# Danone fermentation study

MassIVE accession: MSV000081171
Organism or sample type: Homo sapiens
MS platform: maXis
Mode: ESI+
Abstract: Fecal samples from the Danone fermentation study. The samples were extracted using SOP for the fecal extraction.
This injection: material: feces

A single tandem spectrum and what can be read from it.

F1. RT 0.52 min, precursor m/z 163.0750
91.0526 [46], 105.0325 [96] [C7H5O+], 106.0360 [15], 115.0528 [94], 116.0582 [17], 117.0691 [999] [C9H9+], 117.9582 [17], 118.0683 [24], 119.0847 [41] [C9H11+], 120.0826 [74], 121.0626 [13], 139.9650 [13], 141.0501 [14], 144.0515 [23], 144.0800 [48], 145.0643 [406] [C10H9O+], 146.0666 [88], 146.0991 [13], 149.0653 [17], 151.0570 [22], 155.0575 [43], 163.0750 [414] [precursor]
Ion C10H11O2+, likely [M+H]+ of C10H10O2; structure open. This scan alone may not settle the call. Confidence 0.85.
Structure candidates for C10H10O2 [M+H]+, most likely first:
- .alpha.-Methyl cinnamic acid, CC(=Cc1ccccc1)C(=O)O (4%)
- 2-hydroxy-3-methyl-2,3-dihydroinden-1-one, CC1c2ccccc2C(=O)C1O (3%)
- Benzoylacetone, CC(=O)CC(=O)c1ccccc1 (3%)
- none of these (90%)
